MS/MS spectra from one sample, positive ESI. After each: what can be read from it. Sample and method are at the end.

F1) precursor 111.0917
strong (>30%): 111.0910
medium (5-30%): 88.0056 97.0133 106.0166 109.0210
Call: Best ion formula, uncertain: C6H11N2+. Elutes at 857 s.

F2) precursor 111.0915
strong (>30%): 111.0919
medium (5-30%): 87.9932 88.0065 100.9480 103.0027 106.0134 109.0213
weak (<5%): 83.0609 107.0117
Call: Best ion formula, uncertain: C6H11N2+. Elutes at 859 s.

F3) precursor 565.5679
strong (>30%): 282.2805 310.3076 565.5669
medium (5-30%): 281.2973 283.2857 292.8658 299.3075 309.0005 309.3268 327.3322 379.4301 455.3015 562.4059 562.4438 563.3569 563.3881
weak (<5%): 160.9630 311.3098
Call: Best ion formula, uncertain: C36H73N2O2+. Elutes at 860 s.

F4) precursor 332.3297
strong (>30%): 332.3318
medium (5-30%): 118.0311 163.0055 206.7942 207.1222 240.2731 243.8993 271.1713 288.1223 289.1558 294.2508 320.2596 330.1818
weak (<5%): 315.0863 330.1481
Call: Best ion formula, uncertain: C23H42N+. Elutes at 862 s.

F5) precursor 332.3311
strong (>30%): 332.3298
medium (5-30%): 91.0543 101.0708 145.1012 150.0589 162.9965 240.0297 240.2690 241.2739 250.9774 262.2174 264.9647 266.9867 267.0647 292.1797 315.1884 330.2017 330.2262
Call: Tentatively Benzyl-dimethyl-tetradecylammonium, CCCCCCCCCCCCCC[N+](C)(C)Cc1ccccc1 or a related isomer (C23H42N, [M]+). Elutes at 863 s.

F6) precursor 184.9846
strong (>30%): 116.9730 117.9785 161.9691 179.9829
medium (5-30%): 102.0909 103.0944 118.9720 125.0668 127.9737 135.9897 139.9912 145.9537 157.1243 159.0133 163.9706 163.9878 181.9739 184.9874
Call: Reads as inorganic or metal-containing ion. (p = 0.80). Elutes at 865 s.

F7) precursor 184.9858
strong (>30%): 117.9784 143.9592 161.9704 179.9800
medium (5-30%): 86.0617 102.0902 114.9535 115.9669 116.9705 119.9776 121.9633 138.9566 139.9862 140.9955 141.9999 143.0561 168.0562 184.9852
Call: Reads as inorganic or metal-containing ion. (p = 0.80). Elutes at 866 s.

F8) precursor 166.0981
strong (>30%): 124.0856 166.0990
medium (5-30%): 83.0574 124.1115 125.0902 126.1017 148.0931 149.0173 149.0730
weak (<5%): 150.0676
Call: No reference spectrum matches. Tentative formulas, best first: C8H12N3O+, score 0.51. If right, neutral C8H11N3O, [M+H]+. Low-mass fragments fit 126.1017 C6H12N3+. Elutes at 866 s.

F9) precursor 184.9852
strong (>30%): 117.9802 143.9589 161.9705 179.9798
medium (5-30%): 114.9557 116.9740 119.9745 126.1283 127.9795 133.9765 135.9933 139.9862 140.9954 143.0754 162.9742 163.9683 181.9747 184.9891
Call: Reads as inorganic or metal-containing ion. (p = 0.80). Elutes at 867 s.

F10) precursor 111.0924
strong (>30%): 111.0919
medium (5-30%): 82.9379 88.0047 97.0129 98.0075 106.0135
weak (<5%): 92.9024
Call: Best ion formula, uncertain: C6H11N2+. A better scan would help confirm this. Elutes at 867 s.

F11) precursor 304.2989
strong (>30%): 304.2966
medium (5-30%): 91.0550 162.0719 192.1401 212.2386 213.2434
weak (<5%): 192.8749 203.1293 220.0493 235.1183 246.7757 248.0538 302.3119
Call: Composition C21H38N+; not identified further. Elutes at 871 s.

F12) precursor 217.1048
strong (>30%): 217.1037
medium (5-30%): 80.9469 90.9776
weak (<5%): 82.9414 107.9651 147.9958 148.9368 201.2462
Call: Reads as inorganic or metal-containing ion. (p = 0.80). Elutes at 871 s.

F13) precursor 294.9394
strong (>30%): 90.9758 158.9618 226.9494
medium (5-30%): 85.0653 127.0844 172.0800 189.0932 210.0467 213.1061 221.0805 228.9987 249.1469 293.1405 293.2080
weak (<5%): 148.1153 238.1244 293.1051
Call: Reads as salt cluster ion (C4O4F6Na3+). (p = 0.97). Elutes at 871 s.

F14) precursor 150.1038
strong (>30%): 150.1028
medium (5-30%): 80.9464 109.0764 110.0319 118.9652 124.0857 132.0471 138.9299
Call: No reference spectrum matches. No formula scored well. Low-mass fragments fit 109.0764 C6H9N2+. Elutes at 873 s.

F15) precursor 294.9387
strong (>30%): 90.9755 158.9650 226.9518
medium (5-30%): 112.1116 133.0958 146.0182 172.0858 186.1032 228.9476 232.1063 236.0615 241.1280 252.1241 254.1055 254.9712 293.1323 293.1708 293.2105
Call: Reads as salt cluster ion (C4O4F6Na3+). (p = 0.97). Elutes at 874 s.

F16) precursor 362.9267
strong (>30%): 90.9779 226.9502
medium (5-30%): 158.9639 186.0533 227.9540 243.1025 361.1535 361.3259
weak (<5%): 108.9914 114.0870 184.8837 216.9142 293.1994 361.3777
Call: Reads as inorganic or metal-containing ion. (p = 0.80). Elutes at 875 s.

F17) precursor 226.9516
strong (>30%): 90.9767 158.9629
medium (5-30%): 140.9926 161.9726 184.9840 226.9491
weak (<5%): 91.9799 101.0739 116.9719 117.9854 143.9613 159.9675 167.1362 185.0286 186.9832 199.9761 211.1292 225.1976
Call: Reads as salt cluster ion (C3HO4F3Na3+). (p = 0.97). Elutes at 876 s.

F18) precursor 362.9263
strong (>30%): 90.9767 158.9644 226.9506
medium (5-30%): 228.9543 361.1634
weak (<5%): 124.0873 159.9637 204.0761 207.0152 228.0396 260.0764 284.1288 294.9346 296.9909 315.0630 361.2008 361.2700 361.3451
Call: Reads as inorganic or metal-containing ion. (p = 0.80). Elutes at 876 s.

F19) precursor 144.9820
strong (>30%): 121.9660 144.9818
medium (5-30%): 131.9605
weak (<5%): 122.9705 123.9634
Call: Reads as inorganic or metal-containing ion. (p = 0.80). Elutes at 877 s.

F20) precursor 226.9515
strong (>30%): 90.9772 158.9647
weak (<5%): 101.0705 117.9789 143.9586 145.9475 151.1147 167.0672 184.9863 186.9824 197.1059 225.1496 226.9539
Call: Reads as salt cluster ion (C3HO4F3Na3+). (p = 0.97). Elutes at 877 s.

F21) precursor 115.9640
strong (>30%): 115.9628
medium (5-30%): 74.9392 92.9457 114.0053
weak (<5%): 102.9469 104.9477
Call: Reads as inorganic or metal-containing ion. A better scan would help confirm this. (p = 0.78). Elutes at 882 s.

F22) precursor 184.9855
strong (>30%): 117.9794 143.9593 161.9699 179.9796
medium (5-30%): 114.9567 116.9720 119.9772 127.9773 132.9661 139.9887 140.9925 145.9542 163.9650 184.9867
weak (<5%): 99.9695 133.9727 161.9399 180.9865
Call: Reads as inorganic or metal-containing ion. (p = 0.80). Elutes at 884 s.

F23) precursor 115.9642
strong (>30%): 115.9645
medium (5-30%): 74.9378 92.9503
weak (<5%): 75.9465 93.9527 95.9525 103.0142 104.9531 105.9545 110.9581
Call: Reads as inorganic or metal-containing ion. (p = 0.80). Elutes at 884 s.

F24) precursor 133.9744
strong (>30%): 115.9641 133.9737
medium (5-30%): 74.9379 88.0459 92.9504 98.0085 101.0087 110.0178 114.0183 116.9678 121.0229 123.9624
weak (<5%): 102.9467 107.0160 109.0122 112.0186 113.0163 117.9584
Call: Reads as inorganic or metal-containing ion. (p = 0.80). Elutes at 884 s.

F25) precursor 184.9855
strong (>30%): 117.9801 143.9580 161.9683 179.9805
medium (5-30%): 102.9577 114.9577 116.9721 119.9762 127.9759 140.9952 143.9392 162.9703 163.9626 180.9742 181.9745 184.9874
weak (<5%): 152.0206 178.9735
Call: Reads as inorganic or metal-containing ion. (p = 0.80). Elutes at 885 s.

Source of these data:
Source: Mus musculus
Acquired on: Bruker impact HD (Q-TOF)
Study design: Untargeted metabolomics of maternal and fetal samples from mice at embryonic day 15.5 in a maternal immune stimulation (MIA) pregnancy model.
Time: embryonic day 15.5
Title: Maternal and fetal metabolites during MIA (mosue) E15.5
